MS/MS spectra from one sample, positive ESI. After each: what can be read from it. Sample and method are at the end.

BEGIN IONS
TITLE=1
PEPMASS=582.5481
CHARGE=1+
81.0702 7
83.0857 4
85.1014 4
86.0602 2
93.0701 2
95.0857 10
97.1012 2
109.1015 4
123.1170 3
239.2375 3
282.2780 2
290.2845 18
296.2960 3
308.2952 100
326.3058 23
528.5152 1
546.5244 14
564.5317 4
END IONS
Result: Tentatively the lipid Cer 36:1;O3 (C36H71NO4, [M+H]+). (p = 0.52). RT = 10.5 min.
Peak formulas, by exact mass: 81.0702 = C6H9+; 83.0857 = C6H11+; 95.0857 = C7H11+; 109.1015 = C8H13+; 290.2845 = C20H36N+; 308.2952 = C20H38NO+; 326.3058 = C20H40NO2+; 546.5244 = C36H68NO2+ (2 H2O lost)

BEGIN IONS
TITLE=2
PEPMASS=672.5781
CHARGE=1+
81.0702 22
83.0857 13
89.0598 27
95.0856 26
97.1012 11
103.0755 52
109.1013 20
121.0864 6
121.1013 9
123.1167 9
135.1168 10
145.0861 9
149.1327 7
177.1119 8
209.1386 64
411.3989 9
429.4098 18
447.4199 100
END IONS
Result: Ion formula probably C39H78NO7+. (p = 0.78). RT = 10.8 min.
Peak formulas, by exact mass: 81.0702 = C6H9+; 83.0857 = C6H11+; 95.0856 = C7H11+; 97.1012 = C7H13+; 103.0755 = C5H11O2+; 109.1013 = C8H13+; 121.0864 = C5H13O3+; 121.1013 = C9H13+; 123.1167 = C9H15+; 135.1168 = C10H15+; 145.0861 = C7H13O3+; 149.1327 = C11H17+; 209.1386 = C9H21O5+

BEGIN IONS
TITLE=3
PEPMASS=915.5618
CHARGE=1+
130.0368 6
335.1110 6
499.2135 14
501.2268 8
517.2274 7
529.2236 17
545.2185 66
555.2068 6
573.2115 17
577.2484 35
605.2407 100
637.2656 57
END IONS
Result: Ion formula probably C54H76N4NaO7+. Another ion of the same compound would help confirm this. (p = 0.58). RT = 11.2 min.
Peak formulas, by exact mass: 130.0368 = C5H5N3Na+; 573.2115 = C32H30N4NaO5+; 577.2484 = C36H35NO6+•; 605.2407 = C35H36NNaO7+•

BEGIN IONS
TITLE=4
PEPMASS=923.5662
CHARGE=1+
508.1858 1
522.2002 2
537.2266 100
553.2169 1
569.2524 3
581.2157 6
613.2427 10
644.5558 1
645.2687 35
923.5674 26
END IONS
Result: Likely formula C56H76N4O6 ([M+Na]+, ion C56H76N4NaO6+). Class: Tetrapyrroles and derivatives. Another ion of the same compound would help confirm this. (p = 0.88). RT = 11.2 min.
Peak formulas, by exact mass: 581.2157 = C34H30N4NaO4+; 613.2427 = C35H34N4NaO5+; 645.2687 = C36H38N4NaO6+; 923.5674 = C56H76N4NaO6+ (precursor)

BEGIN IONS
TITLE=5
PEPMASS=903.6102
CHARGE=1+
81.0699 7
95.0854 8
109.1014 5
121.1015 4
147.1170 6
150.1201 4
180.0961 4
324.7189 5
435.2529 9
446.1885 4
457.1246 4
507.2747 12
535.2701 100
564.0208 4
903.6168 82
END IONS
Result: Fragments with one fitting formula: 147.1170 C11H15+, 109.1014 C8H13+, 95.0854 C7H11+, 81.0699 C6H9+. RT = 11.5 min

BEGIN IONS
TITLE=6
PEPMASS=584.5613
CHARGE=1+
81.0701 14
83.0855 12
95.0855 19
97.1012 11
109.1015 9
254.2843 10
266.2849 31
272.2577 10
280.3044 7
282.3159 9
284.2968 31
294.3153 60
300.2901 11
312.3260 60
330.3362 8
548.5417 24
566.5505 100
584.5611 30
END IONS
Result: Likely the lipid Cer 36:0;O3 (C36H73NO4, [M+H]+). (p = 0.81). RT = 12.2 min.
Peak formulas, by exact mass: 81.0701 = C6H9+; 83.0855 = C6H11+; 95.0855 = C7H11+; 97.1012 = C7H13+; 109.1015 = C8H13+; 254.2843 = C17H36N+; 266.2849 = C18H36N+; 272.2577 = C16H34NO2+; 282.3159 = C19H40N+; 294.3153 = C20H40N+; 300.2901 = C18H38NO2+; 312.3260 = C20H42NO+; 330.3362 = C20H44NO2+; 548.5417 = C36H70NO2+ (2 H2O lost); 566.5505 = C36H72NO3+ (H2O lost); 584.5611 = C36H74NO4+ (precursor)

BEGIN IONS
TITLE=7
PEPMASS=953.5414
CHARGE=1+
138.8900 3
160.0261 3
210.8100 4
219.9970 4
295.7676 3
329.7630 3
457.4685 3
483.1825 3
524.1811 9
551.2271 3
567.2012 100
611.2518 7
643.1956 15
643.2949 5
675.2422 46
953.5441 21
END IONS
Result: Ion formula probably C56H74N4NaO8+. Another ion of the same compound would help confirm this. (p = 0.51). RT = 12.5 min.
Peak formulas, by exact mass: 643.1956 = C35H30N3NaO8+•; 675.2422 = C36H36N4NaO8+; 953.5441 = C56H74N4NaO8+ (precursor)

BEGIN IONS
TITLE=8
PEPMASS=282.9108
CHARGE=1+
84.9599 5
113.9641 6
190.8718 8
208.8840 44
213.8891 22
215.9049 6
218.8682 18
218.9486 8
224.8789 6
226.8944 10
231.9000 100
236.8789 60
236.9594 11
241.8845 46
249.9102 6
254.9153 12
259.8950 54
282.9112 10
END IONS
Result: Likely inorganic or metal-containing ion. (p = 0.80). RT = 13.7 min

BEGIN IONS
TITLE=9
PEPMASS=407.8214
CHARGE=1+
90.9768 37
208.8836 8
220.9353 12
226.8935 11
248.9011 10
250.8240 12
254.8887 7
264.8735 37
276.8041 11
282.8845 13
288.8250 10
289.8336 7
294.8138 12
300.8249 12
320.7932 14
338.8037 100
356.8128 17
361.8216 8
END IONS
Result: Likely inorganic or metal-containing ion. (p = 0.80). RT = 13.9 min

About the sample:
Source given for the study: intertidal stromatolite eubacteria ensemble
Acquired on: Q Exactive
Preparation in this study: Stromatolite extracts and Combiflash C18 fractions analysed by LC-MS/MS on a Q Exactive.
Setting: intertidal pool
Data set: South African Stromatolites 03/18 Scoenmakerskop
